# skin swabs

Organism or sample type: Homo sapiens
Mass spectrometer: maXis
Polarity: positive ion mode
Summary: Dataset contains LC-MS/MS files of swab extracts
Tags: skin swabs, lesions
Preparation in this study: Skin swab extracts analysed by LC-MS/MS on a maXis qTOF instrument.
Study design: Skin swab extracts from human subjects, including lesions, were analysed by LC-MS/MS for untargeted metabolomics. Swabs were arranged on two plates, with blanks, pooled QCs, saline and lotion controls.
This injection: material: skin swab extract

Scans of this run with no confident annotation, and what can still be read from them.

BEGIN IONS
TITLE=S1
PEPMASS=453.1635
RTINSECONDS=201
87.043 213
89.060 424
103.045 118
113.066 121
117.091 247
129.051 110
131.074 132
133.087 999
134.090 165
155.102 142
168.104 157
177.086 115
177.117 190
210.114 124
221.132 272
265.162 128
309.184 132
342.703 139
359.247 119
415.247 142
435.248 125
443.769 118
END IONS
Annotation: By mass alone: 89.060 C4H9O2+, 87.043 C4H7O2+. Often a marker: 89.060 (polyethylene glycol unit); isomers are possible.

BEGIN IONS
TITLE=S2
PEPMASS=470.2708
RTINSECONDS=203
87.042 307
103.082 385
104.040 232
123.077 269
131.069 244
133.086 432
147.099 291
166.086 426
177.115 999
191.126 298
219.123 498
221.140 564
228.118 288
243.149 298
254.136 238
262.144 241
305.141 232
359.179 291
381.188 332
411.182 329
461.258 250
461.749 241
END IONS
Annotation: By mass alone: 87.042 C4H7O2+.

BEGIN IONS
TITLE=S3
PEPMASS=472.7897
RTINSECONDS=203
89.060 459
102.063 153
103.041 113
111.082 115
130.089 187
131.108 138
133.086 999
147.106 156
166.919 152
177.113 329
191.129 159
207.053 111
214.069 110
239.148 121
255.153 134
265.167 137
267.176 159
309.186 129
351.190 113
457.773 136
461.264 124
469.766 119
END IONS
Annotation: By mass alone: 131.108 C7H15O2+, 111.082 C7H11O+, 89.060 C4H9O2+. Often a marker: 89.060 (polyethylene glycol unit); isomers are possible.

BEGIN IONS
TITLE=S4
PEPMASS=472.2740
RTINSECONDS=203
89.059 972 C4H9O2+
102.068 249
118.094 174
124.079 140
133.086 999 C6H13O3+
147.104 112
175.100 159
177.112 927 C8H17O4+
191.135 107
221.138 533 C10H21O5+
235.123 181
239.157 160
267.134 110
350.184 110
355.250 126
363.182 109
363.211 110
365.253 128 C18H37O7+
409.185 112
455.800 133
460.121 119
465.770 116
END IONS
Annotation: Ion formula probably C20H42NO11+. (p = 0.55)

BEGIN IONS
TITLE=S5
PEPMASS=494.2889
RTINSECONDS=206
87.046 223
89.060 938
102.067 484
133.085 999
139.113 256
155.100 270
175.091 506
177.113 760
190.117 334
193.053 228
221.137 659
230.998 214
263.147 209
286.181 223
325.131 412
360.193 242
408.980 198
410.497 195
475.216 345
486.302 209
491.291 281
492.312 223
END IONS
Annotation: By mass alone: 139.113 C9H15O+, 89.060 C4H9O2+, 87.046 C4H7O2+. Often a marker: 89.060 (polyethylene glycol unit); isomers are possible.

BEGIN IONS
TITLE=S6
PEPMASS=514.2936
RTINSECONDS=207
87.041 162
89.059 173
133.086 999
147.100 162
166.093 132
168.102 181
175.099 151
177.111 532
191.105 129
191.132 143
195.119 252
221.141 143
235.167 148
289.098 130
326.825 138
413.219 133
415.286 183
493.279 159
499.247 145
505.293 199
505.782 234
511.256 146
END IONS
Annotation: By mass alone: 89.059 C4H9O2+. Often a marker: 89.059 (polyethylene glycol unit); isomers are possible.

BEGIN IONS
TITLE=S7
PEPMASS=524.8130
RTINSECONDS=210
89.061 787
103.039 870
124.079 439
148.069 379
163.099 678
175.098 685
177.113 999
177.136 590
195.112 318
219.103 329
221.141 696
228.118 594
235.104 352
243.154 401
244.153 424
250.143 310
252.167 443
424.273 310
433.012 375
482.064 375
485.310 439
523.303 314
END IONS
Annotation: By mass alone: 103.039 C4H7O3+, 89.061 C4H9O2+. Often a marker: 89.061 (polyethylene glycol unit); isomers are possible.

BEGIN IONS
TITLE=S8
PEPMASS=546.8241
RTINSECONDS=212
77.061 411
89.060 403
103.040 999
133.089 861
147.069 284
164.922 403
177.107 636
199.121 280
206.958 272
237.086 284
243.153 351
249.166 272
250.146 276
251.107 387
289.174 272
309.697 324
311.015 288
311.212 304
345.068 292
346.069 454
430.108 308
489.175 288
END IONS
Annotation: By mass alone: 89.060 C4H9O2+, 77.061 C3H9O2+. Often a marker: 89.060 (polyethylene glycol unit); isomers are possible.

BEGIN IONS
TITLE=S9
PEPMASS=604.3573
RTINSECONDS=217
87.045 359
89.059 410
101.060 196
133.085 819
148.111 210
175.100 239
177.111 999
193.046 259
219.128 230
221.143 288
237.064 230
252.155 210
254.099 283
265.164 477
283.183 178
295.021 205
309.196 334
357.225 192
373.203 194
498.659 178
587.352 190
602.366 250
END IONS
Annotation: By mass alone: 89.059 C4H9O2+, 87.045 C4H7O2+. Often a marker: 89.059 (polyethylene glycol unit); isomers are possible.

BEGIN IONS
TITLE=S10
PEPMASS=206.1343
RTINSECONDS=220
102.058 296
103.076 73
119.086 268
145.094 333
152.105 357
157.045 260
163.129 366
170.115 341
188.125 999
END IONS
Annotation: Mass differences fit H2O to 188.125, 2 H2O to 170.115, HNCO to 163.129.

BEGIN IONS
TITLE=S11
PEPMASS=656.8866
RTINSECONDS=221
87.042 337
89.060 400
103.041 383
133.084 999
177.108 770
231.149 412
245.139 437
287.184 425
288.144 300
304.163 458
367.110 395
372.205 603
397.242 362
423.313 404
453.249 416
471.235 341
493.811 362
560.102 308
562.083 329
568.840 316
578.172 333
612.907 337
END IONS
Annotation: By mass alone: 89.060 C4H9O2+, 87.042 C4H7O2+. Often a marker: 89.060 (polyethylene glycol unit); isomers are possible.

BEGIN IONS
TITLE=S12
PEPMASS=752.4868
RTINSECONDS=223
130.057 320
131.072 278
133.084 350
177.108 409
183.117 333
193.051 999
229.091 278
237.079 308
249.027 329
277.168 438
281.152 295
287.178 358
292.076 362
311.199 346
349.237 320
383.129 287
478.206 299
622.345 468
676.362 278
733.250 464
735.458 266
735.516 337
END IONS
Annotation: Mass differences fit NH3 to 735.458.

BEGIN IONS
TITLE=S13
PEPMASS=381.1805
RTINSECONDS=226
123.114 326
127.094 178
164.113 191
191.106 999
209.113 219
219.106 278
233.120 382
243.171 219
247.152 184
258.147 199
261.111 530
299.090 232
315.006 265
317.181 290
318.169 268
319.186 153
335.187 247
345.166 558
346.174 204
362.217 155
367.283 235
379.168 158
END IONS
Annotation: Ion formula probably C22H25N2O4+.

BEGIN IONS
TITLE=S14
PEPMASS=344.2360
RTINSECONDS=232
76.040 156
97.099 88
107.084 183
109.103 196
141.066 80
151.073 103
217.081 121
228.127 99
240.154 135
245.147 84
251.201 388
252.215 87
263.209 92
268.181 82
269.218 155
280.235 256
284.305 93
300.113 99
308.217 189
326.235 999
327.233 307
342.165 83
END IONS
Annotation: Mass differences fit 2 H2O to 308.217. By mass alone: 109.103 C8H13+, 97.099 C7H13+, 76.040 C2H6NO2+.

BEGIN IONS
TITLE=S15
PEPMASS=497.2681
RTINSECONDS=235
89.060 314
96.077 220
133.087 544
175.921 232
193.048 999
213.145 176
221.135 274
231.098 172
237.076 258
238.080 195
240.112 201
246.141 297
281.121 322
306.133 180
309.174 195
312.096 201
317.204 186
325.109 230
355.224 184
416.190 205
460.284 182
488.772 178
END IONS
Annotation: Mass differences fit C6H12O6 to 317.204. By mass alone: 89.060 C4H9O2+. Often a marker: 89.060 (polyethylene glycol unit); isomers are possible.

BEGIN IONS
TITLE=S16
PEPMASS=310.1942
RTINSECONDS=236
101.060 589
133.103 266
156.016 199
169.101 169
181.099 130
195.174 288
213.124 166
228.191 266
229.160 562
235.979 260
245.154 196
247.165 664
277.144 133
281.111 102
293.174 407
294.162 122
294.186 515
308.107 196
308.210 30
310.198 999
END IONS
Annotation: Candidate ion formulas, none certain: C19H24N3O+ (57% of fragment height).

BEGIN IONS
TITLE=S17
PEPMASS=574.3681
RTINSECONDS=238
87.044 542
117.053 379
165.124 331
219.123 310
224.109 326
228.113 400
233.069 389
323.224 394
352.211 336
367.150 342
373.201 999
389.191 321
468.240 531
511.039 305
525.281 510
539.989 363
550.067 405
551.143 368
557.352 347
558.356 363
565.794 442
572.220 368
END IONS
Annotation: By mass alone: 117.053 C5H9O3+, 87.044 C4H7O2+.

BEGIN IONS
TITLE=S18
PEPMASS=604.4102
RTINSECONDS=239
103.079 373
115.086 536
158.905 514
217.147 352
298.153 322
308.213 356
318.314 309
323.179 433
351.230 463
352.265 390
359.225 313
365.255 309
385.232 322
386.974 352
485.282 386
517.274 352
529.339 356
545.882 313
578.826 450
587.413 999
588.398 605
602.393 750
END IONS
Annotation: By mass alone: 115.086 C5H11N2O+.

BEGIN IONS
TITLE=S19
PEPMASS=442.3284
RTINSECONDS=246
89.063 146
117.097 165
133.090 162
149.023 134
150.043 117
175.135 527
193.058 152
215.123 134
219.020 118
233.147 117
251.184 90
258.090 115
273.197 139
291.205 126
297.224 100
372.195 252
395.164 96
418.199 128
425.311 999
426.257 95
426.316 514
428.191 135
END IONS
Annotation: Ion formula probably C23H44N3O5+. This spectrum alone may not be enough to confirm it. Much of the strong signal is not assigned to this ion.

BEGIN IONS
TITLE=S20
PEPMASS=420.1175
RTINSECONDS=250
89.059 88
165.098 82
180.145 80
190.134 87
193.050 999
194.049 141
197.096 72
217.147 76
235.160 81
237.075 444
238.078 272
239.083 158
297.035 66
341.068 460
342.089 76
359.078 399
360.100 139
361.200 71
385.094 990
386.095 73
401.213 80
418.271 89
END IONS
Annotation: Candidate ion formulas, none certain: C17H21F3N3O4S+ (93% of fragment height). Top candidate: [M+H]+ of C17H20F3N3O4S. If C17H21F3N3O4S+: fragments: 360.100 C15H17F3N3O2S+, 194.049 C6H12NO4S+.

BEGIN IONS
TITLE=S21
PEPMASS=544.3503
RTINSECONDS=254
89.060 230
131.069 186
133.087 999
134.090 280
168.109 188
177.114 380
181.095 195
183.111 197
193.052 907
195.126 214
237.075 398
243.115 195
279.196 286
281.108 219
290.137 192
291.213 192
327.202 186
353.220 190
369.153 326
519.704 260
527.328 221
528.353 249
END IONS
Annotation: By mass alone: 89.060 C4H9O2+. Often a marker: 89.060 (polyethylene glycol unit); isomers are possible.

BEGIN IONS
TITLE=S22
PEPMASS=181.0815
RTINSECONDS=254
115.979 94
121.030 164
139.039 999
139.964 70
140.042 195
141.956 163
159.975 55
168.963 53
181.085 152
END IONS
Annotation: Ion formula probably C8H14NaO3+. A better scan would help confirm this. Much of the strong signal is not assigned to this ion.
